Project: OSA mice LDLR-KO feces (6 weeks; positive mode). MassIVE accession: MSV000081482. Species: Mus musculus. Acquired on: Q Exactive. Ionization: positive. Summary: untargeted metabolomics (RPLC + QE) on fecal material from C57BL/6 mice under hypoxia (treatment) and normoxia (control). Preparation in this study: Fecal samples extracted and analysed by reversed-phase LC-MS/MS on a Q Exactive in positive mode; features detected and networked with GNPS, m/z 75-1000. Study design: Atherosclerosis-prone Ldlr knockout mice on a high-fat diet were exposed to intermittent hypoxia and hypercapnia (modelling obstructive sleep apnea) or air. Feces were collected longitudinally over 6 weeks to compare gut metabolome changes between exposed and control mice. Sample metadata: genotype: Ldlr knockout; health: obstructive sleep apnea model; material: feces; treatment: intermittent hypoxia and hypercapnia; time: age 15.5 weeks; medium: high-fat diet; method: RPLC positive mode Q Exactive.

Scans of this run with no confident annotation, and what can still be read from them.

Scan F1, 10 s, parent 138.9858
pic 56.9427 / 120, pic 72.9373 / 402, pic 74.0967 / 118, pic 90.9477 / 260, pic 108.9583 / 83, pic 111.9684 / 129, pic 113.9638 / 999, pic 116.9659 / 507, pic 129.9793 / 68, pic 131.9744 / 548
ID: Likely inorganic or metal-containing ion.

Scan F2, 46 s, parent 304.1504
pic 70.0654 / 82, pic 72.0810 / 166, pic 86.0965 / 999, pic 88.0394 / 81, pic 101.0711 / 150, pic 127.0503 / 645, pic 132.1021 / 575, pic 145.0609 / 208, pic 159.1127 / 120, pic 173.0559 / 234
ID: Ion C12H22N3O6+, likely [M+H]+ of C12H21N3O6; structure open.
Peaks: 70.0654: C4H8N+ | 72.0810: C4H10N+ | 86.0965: C5H12N+ | 88.0394: C3H6NO2+ | 101.0711: C4H9N2O+ | 127.0503: C5H7N2O2+ | 132.1021: C6H14NO2+ | 145.0609: C5H9N2O3+ | 159.1127: C7H15N2O2+ | 173.0559: C6H9N2O4+

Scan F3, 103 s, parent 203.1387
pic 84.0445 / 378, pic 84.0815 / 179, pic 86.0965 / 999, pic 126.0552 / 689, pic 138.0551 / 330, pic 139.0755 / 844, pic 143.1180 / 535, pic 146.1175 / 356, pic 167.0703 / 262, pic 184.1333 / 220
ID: Ion formula probably C9H19N2O3+. Class: Carboxylic acids and derivatives.
Peaks: 84.0445: C4H6NO+ | 84.0815: C5H10N+ | 86.0965: C5H12N+ | 126.0552: C6H8NO2+ | 139.0755: C8H11O2+ | 143.1180: C7H15N2O+ | 146.1175: C7H16NO2+

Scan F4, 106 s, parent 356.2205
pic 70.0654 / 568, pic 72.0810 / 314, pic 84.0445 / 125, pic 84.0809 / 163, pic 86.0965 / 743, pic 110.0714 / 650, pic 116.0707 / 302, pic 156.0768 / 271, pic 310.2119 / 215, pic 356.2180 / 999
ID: By mass alone: 116.0707 C5H10NO2+, 86.0965 C5H12N+, 84.0809 C5H10N+, 84.0445 C4H6NO+, 72.0810 C4H10N+, 70.0654 C4H8N+. Commonly read as 86.0965 (leucine or isoleucine immonium), 84.0809 (lysine or pipecolate immonium), 84.0445 (glutamate or glutamine fragment), though other structures fit.

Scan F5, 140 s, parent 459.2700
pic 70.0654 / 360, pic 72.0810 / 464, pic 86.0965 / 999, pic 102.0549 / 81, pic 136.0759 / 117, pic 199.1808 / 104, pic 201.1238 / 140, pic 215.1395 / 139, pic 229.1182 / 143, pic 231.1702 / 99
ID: By mass alone: 102.0549 C4H8NO2+, 86.0965 C5H12N+, 72.0810 C4H10N+, 70.0654 C4H8N+. Commonly read as 86.0965 (leucine or isoleucine immonium), 70.0654 (proline immonium), though other structures fit. Tentative formulas, best first: C22H39N2O8+ (score 0.19, explains 96%).

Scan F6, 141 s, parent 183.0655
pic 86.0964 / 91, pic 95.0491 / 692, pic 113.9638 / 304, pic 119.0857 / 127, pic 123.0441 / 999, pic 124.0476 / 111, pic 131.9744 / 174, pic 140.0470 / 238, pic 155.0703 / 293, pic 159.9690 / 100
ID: [M+H]+ of C9H10O4, probably Syringaldehyde, COc1cc(C=O)cc(OC)c1O.
Peaks: 95.0491: C6H7O+ | 123.0441: C7H7O2+ | 140.0470: C7H8O3+• | 155.0703: C8H11O3+
Ranked candidates for C9H10O4 [M+H]+: Syringaldehyde, COc1cc(C=O)cc(OC)c1O: 0.77 | other: 0.23

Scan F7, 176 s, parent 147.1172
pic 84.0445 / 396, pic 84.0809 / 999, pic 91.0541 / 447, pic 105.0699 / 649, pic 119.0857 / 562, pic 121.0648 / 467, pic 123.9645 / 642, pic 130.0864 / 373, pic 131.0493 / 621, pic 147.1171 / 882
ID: Losses from the precursor: C2H4 to 119.0857, C3H6 to 105.0699, C4H8 to 91.0541. By mass alone: 119.0857 C9H11+, 105.0699 C8H9+, 91.0541 C7H7+. Commonly read as 91.0541 (benzyl or tropylium), though other structures fit.

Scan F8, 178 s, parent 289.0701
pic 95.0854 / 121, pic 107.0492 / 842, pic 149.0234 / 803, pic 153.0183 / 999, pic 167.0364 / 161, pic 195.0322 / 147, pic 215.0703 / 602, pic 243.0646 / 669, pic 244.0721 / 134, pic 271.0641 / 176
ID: Losses from the precursor: CH2O2 to 243.0646, C2H2O3 to 215.0703. By mass alone: 95.0854 C7H11+. Tentative formulas, best first: C10H14ClN4O4+ (score 0.08, explains 83%).

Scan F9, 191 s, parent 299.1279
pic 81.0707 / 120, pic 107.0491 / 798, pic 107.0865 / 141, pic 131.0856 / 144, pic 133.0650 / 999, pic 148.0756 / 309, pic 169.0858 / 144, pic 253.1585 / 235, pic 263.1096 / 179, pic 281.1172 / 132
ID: [M+H]+ of C18H18O4; a weak lead is Enterolactone, O=C1OCC(Cc2cccc(O)c2)C1Cc1cccc(O)c1 or something close to it.
Peaks: 81.0707: C6H9+ | 107.0491: C7H7O+ | 107.0865: C8H11+ | 131.0856: C10H11+ | 133.0650: C9H9O+ | 169.0858: C9H13O3+ | 281.1172: C18H17O3+
Ranked candidates for C18H18O4 [M+H]+: Enterolactone, O=C1OCC(Cc2cccc(O)c2)C1Cc1cccc(O)c1: 0.26 | 3,4-bis[(4-hydroxyphenyl)methyl]oxolan-2-one, O=C1OCC(Cc2ccc(O)cc2)C1Cc1ccc(O)cc1: 0.06 | O=C1OCC(Cc2ccccc2O)C1Cc1cccc(O)c1 (in silico): 0.03 | other: 0.65

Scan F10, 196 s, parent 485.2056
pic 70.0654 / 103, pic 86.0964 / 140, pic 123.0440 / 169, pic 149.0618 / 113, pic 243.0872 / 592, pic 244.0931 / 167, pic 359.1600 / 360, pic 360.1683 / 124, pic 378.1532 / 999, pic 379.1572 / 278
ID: By mass alone: 86.0964 C5H12N+, 70.0654 C4H8N+.

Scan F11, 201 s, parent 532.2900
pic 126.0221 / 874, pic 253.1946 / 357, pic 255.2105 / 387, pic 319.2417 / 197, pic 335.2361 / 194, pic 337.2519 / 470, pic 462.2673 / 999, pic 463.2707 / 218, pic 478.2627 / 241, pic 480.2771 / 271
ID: Ion C26H46NO8S+, likely [M+H]+ of C26H45NO8S; structure open.
Peaks: 126.0221: C2H8NO3S+ | 253.1946: C19H25+ | 255.2105: C19H27+ | 319.2417: C24H31+ | 335.2361: C24H31O+ | 337.2519: C24H33O+ | 478.2627: C26H40NO5S+

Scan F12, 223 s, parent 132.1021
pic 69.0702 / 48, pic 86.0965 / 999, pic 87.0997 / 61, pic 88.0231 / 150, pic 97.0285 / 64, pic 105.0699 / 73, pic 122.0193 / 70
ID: [M+H]+ of C6H13NO2; a weak lead is Leucine, CC(C)CC(N)C(=O)O or something close to it. Class: Carboxylic acids and derivatives.
Peaks: 69.0702: C5H9+ | 86.0965: C5H12N+
Ranked candidates for C6H13NO2 [M+H]+: Leucine, CC(C)CC(N)C(=O)O: 0.50 | Isoleucine, CCC(C)C(N)C(=O)O: 0.08 | Norleucine, CCCCC(N)C(=O)O: 0.03 | other: 0.39

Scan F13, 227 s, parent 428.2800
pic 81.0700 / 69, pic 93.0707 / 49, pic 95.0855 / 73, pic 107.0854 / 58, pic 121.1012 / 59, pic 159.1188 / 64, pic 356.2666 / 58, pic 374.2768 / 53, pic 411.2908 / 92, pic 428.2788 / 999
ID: Ion formula probably C26H38NO4+. This ion alone may not settle the call.

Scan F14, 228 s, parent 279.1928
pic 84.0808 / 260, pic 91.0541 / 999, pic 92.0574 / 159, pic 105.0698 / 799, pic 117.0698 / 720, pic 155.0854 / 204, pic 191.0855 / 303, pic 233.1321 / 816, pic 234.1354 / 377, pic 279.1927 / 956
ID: Ion formula probably C20H24N+. What was isolated is the M+1 isotope of that ion.

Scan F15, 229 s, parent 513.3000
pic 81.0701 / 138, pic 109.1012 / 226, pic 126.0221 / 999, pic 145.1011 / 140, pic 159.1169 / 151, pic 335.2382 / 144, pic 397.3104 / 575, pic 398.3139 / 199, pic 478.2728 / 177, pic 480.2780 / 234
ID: Ion formula probably C26H45N2O6S+. This ion alone may not settle the call.
Peaks: 81.0701: C6H9+ | 109.1012: C8H13+ | 126.0221: C2H8NO3S+ | 145.1011: C11H13+ | 159.1169: C12H15+
